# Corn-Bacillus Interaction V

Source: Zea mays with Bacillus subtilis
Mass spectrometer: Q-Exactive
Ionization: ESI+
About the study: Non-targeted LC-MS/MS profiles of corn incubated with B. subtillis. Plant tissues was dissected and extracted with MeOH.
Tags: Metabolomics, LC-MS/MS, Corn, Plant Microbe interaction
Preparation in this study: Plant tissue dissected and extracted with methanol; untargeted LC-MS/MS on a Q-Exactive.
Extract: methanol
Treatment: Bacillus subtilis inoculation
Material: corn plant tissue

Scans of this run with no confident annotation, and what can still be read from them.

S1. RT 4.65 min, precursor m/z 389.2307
strong (>30%): 389.230 [precursor]
medium (5-30%): 149.024 [C8H5O3+]
weak (<5%): 167.036 349.169
Best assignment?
Best ion formula, uncertain: C21H34NaO5+. Another ion of the same compound would help confirm this.

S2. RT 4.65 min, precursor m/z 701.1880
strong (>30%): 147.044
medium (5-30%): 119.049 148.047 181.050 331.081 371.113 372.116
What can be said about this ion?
Formula candidates: C25H37N2O21+ (score 0.09, explains 94%).

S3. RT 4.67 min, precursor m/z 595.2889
strong (>30%): 335.258 [C21H35O3+]
medium (5-30%): 79.054 [C6H7+] 81.070 [C6H9+] 93.070 [C7H9+] 95.086 [C7H11+] 107.086 [C8H11+] 109.101 [C8H13+] 121.101 [C9H13+] 135.117 [C10H15+] 336.261
weak (<5%): 83.086 91.054 [C7H7+] 98.984 105.070 119.086 123.118 131.086 133.101
Best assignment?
Probably LPI 18:3, C27H47O12P, as [M+H]+.

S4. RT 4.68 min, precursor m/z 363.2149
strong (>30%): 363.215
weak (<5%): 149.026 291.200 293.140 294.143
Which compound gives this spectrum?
Best ion formula, uncertain: C19H32NaO5+. A better scan would help confirm this.

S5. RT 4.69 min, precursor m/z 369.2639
strong (>30%): 81.070 [C6H9+] 83.086 [C6H11+] 124.087 147.044 [C9H7O2+] 147.117 [C11H15+] 277.216 [C18H29O2+ loss of C3H8O3] 369.264 [precursor]
medium (5-30%): 79.055 [C6H7+] 91.054 [C7H7+] 93.070 [C7H9+] 95.085 [C7H11+] 97.066 [C6H9O+] 99.082 105.070 [C8H9+] 107.086 [C8H11+] 109.101 [C8H13+] 111.080 [C7H11O+] 113.097 119.050 119.087 121.101 [C9H13+] 123.118 133.103 135.118 137.061 145.102 [C11H13+] 148.122 149.135 151.113 161.135 165.128 [C11H17O+] 179.145 181.052 276.208 [C18H28O2+•] 278.223 [C18H30O2+•] 351.256
Identity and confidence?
Best ion formula, uncertain: C21H37O5+. Another ion of the same compound would help confirm this.

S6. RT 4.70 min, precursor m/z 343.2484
strong (>30%): 125.096 [C8H13O+] 189.112 [C9H17O4+] 293.211 [C18H29O3+ loss of CH6O2]
medium (5-30%): 81.070 [C6H9+] 83.086 [C6H11+] 93.070 [C7H9+] 95.049 [C6H7O+] 95.086 [C7H11+] 97.101 [C7H13+] 99.080 [C6H11O+] 107.086 [C8H11+] 109.101 [C8H13+] 149.096 [C10H13O+] 151.112 [C10H15O+] 153.091 [C9H13O2+] 155.107 [C9H15O2+] 163.112 [C11H15O+] 171.102 [C9H15O3+] 195.138 [C12H19O2+] 223.133 275.200 [C18H27O2+ loss of CH8O3] 294.214 313.107
weak (<5%): 79.054 [C6H7+] 119.086 121.101 126.100 135.081 [C9H11O+] 137.096 [C9H13O+] 145.101 149.133 173.118 [C9H17O3+] 177.127 [C12H17O+] 190.116 276.203 325.243
Identity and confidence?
Tentatively the lipid FA 18:2;O3 methyl ester (C19H34O5, [M+H]+).

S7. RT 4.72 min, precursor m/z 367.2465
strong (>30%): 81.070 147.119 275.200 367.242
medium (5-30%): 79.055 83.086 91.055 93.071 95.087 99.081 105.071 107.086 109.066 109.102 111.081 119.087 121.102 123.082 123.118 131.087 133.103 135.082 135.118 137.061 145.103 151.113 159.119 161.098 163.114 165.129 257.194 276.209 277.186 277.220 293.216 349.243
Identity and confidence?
By mass alone: 121.102 C9H13+, 111.081 C7H11O+, 107.086 C8H11+, 93.071 C7H9+, 91.055 C7H7+, 83.086 C6H11+, 81.070 C6H9+, 79.055 C6H7+.

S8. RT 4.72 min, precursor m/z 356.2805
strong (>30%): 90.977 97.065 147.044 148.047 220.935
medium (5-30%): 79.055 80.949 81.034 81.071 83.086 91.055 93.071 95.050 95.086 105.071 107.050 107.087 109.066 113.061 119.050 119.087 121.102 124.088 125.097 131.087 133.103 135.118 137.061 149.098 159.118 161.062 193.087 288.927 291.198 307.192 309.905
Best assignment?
Best ion formula, uncertain: C20H38NO4+.

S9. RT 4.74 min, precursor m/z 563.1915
strong (>30%): 147.044 [C9H7O2+] 161.060 [C10H9O2+] 245.081 [C14H13O4+]
medium (5-30%): 105.070 [C8H9+] 119.051 131.051 133.065 [C9H9O+] 148.050 163.077 167.073 177.057 191.070 [C11H11O3+] 193.086 [C11H13O3+] 246.088 367.117 [C21H19O6+] 368.130 399.151 417.161
weak (<5%): 91.055 [C7H7+] 103.055 207.067 209.084 339.127
What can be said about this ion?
Best ion formula, uncertain: C31H31O10+. A better scan would help confirm this.
Chance of each structure for C31H30O10 [M+H]+: COC(=O)C=Cc1cc(OC)c2c(c1)C(COC(=O)C=Cc1ccc(O)cc1)C(c1cc(OC)c(O)c(OC)c1)O2 (in silico), p=6% | COc1cc(C=C(C=O)C(=Cc2cc(OC)c(O)c(OC)c2)COC(=O)C=Cc2ccc(O)cc2)cc(OC)c1O (in silico), p=5% | something else, p=89%

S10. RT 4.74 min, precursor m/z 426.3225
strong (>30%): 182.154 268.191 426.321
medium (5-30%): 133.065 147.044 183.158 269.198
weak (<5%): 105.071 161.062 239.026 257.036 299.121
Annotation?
Formula candidates: C24H44NO5+ (score 0.67, explains 65%). Assuming C24H44NO5+: fragment formulas: 268.191 C15H26NO3+, 182.154 C11H20NO+, 147.044 C9H7O2+, 133.065 C9H9O+.

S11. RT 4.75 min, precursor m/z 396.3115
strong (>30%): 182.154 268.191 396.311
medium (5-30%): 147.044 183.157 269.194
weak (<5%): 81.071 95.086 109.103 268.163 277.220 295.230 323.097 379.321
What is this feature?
Formula candidates: C23H42NO4+ (score 0.82, explains 58%). Assuming C23H42NO4+: main product ions: 268.191 C15H26NO3+, 182.154 C11H20NO+, 147.044 C9H7O2+, 95.086 C7H11+.

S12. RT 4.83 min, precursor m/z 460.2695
strong (>30%): 119.086 [C9H11+]
medium (5-30%): 107.086 [C8H11+] 120.089 135.081 [C9H11O+]
weak (<5%): 415.212 [C24H31O6+ loss of C2H7N]
Annotation?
Likely formula C26H34O6 ([M+NH4]+, ion C26H38NO6+). A better scan would help confirm this.

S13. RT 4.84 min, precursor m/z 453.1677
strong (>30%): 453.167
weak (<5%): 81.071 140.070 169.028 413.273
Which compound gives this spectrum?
Best ion formula, uncertain: C24H30KO6+. A better scan would help confirm this.

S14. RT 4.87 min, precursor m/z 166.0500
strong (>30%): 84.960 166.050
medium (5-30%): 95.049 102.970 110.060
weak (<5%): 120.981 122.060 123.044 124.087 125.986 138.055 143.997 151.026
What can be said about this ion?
Probably not a sample metabolite as such: calcium adduct ion, CaC2H12N3O3+.

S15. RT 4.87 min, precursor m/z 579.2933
strong (>30%): 98.984 [H4O4P+] 155.011 [C3H8O5P+] 337.274 [C21H37O3+]
medium (5-30%): 79.054 [C6H7+] 81.070 [C6H9+] 83.086 [C6H11+] 91.054 [C7H7+] 93.070 [C7H9+] 95.086 [C7H11+] 97.101 [C7H13+] 107.086 [C8H11+] 109.101 [C8H13+] 121.101 [C9H13+] 123.117 [C9H15+] 133.101 [C10H13+] 135.117 [C10H15+] 147.117 [C11H15+] 149.133 [C11H17+] 163.148 [C12H19+] 175.148 [C13H19+] 245.226 [C18H29+] 263.237 [C18H31O+] 317.063 [C9H18O10P+] 338.277 447.345
weak (<5%): 81.034 [C5H5O+] 105.070 [C8H9+] 109.028 [C6H5O2+] 119.087 137.133 [C10H17+] 151.148 156.016 161.133 264.245
Identity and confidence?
Best ion formula, uncertain: C27H48O11P+. Class: Glycerophospholipids.

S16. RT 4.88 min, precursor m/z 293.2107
strong (>30%): 79.054 [C6H7+] 81.070 [C6H9+] 83.086 [C6H11+] 91.054 [C7H7+] 93.070 [C7H9+] 95.049 [C6H7O+] 95.086 [C7H11+] 97.101 [C7H13+] 105.070 [C8H9+] 107.086 [C8H11+] 109.065 [C7H9O+] 109.101 [C8H13+] 111.081 [C7H11O+] 119.086 [C9H11+] 121.101 [C9H13+] 125.096 [C8H13O+] 133.101 [C10H13+] 135.117 [C10H15+] 147.117 [C11H15+] 151.112 [C10H15O+] 165.128 [C11H17O+] 189.112 275.200 [C18H27O2+ loss of H2O] 277.216 293.211 [precursor]
medium (5-30%): 99.081 [C6H11O+] 123.081 [C8H11O+] 131.086 [C10H11+] 137.096 [C9H13O+] 145.101 [C11H13+] 149.096 [C10H13O+] 149.133 [C11H17+] 159.117 [C12H15+] 161.133 [C12H17+] 163.112 [C11H15O+] 276.203
What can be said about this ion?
Ion formula C18H29O3+; adduct and structure open. Possibly formed in the source.
